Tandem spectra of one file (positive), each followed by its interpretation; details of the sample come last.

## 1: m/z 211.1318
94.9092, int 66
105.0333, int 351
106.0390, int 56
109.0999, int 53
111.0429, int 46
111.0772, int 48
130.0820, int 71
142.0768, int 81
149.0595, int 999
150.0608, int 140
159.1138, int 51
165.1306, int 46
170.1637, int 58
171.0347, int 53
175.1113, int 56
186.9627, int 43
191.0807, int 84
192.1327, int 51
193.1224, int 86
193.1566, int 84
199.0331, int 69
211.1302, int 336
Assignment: Ion C12H19O3+, likely [M+H]+ of C12H18O3; structure open. A better scan would help confirm this. Confidence 0.78. tR 259 s.
Assigned peaks: 211.1302: C12H19O3+ precursor | 193.1224: C12H17O2+ | 175.1113: C12H15O+ | 149.0595: C9H9O2+ | 105.0333: C7H5O+

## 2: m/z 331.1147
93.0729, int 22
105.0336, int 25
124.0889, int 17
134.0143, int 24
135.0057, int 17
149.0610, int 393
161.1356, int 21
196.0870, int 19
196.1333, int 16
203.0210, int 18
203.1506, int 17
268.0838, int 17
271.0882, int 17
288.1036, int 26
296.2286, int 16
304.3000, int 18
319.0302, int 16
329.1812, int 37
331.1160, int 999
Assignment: Best ion formula, uncertain: C16H20NaO6+. A better scan would help confirm this. tR 247 s.

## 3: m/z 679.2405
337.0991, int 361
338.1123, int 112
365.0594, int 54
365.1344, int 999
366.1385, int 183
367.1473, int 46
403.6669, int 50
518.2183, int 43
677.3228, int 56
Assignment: Best ion formula, uncertain: C35H35N8O5S+. A better scan would help confirm this. Confidence 0.71. tR 251 s.
Possible structures for C35H34N8O5S [M+H]+ (probability): [C-]#[N+]C(=Cc1cc2c(s1)-c1ccc(N(C)CCOC(=O)NCc3ccc(COc4nc(N)nc5nc[nH]c45)cc3)cc1C2(C)C)C(=O)OC (13%) | COC(=O)C(C#N)=Cc1cc2c(s1)-c1ccc(N(C)CCOC(=O)NCc3ccc(COc4nc(N)nc5nc[nH]c45)cc3)cc1C2(C)C (6%) | something else (81%)
Assigned peaks: 338.1123: C18H16N3O4+

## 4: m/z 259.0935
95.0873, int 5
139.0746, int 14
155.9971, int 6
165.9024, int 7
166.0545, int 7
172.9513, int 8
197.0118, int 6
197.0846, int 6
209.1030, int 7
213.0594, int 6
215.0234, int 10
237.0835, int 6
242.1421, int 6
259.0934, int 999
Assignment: Best ion formula, uncertain: C13H16NaO4+. A better scan would help confirm this. tR 242 s.

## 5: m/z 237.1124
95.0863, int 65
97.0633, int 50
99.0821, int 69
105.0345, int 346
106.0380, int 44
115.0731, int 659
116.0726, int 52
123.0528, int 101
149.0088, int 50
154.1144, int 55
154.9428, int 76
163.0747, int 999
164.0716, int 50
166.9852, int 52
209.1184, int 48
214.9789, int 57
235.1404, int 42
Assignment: The ion is C13H17O4+. A better scan would help confirm this. tR 248 s.

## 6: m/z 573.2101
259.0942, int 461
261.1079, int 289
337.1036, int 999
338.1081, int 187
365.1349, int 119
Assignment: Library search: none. Formula candidates: C25H37N2O11S+ 0.08. tR 248 s.

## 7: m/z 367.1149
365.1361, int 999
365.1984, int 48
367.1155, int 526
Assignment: Best ion formula, uncertain: C19H20NaO6+. A better scan would help confirm this. Much of the strong signal is not assigned to this ion. tR 259 s.

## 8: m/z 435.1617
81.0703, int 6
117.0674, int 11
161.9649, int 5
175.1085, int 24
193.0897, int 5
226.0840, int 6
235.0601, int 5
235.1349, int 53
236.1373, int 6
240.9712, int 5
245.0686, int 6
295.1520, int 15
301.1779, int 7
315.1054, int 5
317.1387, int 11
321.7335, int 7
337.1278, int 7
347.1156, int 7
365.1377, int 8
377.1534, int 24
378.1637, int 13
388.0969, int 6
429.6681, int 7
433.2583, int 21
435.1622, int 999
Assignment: Best ion formula, uncertain: C20H28NaO9+. A better scan would help confirm this. tR 247 s.

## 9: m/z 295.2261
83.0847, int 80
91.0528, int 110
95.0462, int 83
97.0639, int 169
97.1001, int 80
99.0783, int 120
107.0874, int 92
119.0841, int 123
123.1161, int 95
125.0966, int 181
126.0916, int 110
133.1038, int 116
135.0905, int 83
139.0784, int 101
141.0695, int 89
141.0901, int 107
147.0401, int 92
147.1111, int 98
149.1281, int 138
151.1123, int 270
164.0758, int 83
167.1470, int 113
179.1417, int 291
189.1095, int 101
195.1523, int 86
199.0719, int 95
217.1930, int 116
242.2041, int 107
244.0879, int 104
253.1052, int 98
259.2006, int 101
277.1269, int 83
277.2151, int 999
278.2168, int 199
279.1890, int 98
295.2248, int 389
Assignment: The ion is C18H31O3+. tR 242 s.

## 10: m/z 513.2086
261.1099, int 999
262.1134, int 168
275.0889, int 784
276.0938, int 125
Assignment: Ion C26H34NaO9+, likely [M+Na]+ of C26H34O9; structure open. Confidence 0.86. tR 244 s.
Assigned peaks: 275.0889: C13H16NaO5+ | 261.1099: C13H18NaO4+

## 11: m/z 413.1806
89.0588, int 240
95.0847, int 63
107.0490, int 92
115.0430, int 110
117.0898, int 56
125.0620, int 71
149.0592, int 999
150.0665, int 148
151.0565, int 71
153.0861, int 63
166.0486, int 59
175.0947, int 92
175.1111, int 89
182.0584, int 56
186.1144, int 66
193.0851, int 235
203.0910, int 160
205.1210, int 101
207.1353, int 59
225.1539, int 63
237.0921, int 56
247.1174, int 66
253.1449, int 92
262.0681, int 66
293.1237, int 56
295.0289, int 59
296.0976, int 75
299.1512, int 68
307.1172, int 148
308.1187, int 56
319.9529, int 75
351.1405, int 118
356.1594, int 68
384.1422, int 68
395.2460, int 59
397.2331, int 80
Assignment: Best ion formula, uncertain: C21H25N4O5+. A better scan would help confirm this. Confidence 0.78. tR 246 s.
Assigned peaks: 356.1594: C19H22N3O4+ | 307.1172: C17H15N4O2+ | 293.1237: C13H17N4O4+ | 253.1449: C15H17N4+ | 247.1174: C12H15N4O2+ | 237.0921: C16H13O2+ | 203.0910: C9H15O5+ | 193.0851: C11H13O3+ | 175.1111: C12H15O+ | 153.0861: C4H13N2O4+ | 150.0665: C7H8N3O+ | 149.0592: C9H9O2+ | 107.0490: C7H7O+ | 95.0847: C7H11+

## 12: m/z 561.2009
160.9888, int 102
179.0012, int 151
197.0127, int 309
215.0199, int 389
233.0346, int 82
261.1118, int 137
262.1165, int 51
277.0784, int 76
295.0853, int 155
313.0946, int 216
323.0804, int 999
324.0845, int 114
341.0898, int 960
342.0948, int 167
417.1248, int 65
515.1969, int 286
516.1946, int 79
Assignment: Best ion formula, uncertain: C29H29F4N2O5+. A better scan would help confirm this. Confidence 0.74. tR 238 s.
Assigned peaks: 515.1969: C28H27F4N2O3+ | 295.0853: C20H11N2O+ | 160.9888: C5H2FO5+

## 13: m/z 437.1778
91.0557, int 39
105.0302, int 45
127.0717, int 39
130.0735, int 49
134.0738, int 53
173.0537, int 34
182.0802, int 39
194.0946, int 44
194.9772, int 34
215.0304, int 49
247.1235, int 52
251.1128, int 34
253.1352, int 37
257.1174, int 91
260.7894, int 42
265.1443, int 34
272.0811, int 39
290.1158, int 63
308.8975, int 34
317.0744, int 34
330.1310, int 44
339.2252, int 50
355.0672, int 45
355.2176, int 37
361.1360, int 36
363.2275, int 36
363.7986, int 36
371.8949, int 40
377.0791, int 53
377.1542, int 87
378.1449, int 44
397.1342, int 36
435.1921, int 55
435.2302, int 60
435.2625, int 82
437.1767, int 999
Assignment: Best ion formula, uncertain: C20H30NaO9+. A better scan would help confirm this. tR 243 s.

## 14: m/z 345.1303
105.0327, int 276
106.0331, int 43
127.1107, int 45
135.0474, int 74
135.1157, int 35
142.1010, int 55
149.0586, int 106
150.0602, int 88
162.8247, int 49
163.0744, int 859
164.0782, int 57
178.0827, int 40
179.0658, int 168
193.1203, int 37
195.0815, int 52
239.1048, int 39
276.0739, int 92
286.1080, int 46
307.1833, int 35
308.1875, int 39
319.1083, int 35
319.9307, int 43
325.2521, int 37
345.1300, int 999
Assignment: Best ion formula, uncertain: C17H22NaO6+. Confidence 0.60. tR 258 s.
Assigned peaks: 345.1300: C17H22NaO6+ precursor | 239.1048: C14H16NaO2+ | 193.1203: C10H18NaO2+ | 163.0744: C10H11O2+ | 149.0586: C9H9O2+ | 135.1157: C10H15+ | 127.1107: C8H15O+ | 105.0327: C7H5O+

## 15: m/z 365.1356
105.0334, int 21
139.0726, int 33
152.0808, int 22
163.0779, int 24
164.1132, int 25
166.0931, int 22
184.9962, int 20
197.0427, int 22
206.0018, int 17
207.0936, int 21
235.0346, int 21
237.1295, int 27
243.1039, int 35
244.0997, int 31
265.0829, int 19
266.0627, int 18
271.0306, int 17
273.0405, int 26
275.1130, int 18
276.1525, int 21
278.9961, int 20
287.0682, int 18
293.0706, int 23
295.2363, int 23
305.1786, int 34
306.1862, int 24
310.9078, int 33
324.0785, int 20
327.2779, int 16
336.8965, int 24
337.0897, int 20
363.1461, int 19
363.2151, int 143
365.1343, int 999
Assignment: Best ion formula, uncertain: C20H22NaO5+. A better scan would help confirm this. tR 254 s.

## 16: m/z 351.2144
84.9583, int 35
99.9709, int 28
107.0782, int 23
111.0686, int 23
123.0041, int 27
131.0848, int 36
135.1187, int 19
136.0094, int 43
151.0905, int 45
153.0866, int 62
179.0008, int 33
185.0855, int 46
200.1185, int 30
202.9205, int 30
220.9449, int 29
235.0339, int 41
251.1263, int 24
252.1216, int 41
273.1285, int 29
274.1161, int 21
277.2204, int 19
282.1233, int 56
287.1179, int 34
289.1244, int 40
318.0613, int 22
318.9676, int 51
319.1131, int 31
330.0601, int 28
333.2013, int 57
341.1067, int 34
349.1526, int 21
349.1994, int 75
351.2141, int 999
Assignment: Best ion formula, uncertain: C20H31O5+. A better scan would help confirm this. tR 255 s.

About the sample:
Organism or sample type: Homo sapiens
Instrument: maXis
Study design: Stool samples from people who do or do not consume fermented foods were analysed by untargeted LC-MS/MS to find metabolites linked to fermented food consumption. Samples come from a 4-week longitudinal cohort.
Sample: material: feces
Project: Danone fermentation study
Repository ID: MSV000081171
